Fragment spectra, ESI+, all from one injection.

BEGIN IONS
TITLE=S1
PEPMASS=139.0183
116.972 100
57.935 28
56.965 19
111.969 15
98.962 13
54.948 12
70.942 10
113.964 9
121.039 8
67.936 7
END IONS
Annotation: Likely inorganic or metal-containing ion. (p = 0.80). RT = 1.6 min

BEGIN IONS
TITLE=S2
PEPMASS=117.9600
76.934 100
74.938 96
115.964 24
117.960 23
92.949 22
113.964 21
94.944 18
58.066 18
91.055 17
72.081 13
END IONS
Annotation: Likely inorganic or metal-containing ion. (p = 0.80). RT = 1.6 min

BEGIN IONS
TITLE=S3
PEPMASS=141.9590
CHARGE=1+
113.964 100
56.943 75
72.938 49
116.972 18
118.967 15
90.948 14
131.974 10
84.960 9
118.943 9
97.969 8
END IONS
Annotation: Likely inorganic or metal-containing ion. (p = 0.80). RT = 1.6 min

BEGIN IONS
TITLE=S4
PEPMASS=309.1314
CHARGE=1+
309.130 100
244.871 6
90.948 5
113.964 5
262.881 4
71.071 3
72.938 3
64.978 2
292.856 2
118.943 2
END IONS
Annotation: Ion formula C14H22NaO6+; adduct and structure open. Another ion of the same compound would help confirm this. RT = 1.6 min

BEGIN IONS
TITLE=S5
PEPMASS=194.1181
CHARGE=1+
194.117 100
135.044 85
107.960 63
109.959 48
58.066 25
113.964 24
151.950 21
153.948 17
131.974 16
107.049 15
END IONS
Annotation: Likely formula C11H15NO2 ([M+H]+, ion C11H16NO2+). RT = 1.6 min

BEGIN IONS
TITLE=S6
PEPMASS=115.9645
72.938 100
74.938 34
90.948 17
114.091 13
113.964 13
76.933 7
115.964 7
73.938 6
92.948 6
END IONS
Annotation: Likely inorganic or metal-containing ion. (p = 0.80). RT = 1.7 min

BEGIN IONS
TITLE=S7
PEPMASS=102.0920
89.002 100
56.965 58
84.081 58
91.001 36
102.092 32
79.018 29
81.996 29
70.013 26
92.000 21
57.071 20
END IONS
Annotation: Ion formula C5H12NO+; adduct and structure open. Some main peaks are unassigned, so the spectrum may be mixed. RT = 1.7 min

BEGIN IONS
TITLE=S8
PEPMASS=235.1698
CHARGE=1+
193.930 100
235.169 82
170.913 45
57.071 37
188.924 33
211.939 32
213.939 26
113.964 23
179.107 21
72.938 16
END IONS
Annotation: Best ion formula, uncertain: C15H23O2+. Some main peaks are unassigned, so the spectrum may be mixed. RT = 1.7 min

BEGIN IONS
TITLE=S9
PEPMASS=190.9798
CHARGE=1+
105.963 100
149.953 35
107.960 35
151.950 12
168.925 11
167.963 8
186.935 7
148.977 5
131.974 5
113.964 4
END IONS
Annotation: Likely inorganic or metal-containing ion. (p = 0.80). RT = 1.7 min

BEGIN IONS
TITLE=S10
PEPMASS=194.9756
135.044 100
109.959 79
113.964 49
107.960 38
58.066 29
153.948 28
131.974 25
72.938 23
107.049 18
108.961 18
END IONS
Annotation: Likely inorganic or metal-containing ion. (p = 0.80). RT = 1.7 min

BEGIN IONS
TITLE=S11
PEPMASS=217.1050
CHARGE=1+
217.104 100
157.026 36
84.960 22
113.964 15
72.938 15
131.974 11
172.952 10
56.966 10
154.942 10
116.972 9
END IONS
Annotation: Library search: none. No formula scored well. RT = 1.7 min

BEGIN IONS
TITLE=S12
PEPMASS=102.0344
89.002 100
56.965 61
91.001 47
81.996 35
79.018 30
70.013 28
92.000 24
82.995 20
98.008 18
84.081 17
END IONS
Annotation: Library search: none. No formula scored well. RT = 1.7 min

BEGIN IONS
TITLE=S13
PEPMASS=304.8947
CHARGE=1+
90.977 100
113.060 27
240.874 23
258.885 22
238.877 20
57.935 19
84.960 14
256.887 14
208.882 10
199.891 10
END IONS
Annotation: Likely inorganic or metal-containing ion. (p = 0.65). RT = 1.7 min

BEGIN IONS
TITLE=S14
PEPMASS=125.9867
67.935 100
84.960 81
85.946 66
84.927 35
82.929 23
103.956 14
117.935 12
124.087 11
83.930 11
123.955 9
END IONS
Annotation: Likely inorganic or metal-containing ion. (p = 0.65). RT = 1.7 min

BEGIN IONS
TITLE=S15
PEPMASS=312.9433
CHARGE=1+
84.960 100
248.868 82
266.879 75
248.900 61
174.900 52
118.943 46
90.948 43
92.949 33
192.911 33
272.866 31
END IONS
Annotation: Likely inorganic or metal-containing ion. (p = 0.65). RT = 1.8 min

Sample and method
MS platform: Q Exactive Plus
Run type: standard
Method: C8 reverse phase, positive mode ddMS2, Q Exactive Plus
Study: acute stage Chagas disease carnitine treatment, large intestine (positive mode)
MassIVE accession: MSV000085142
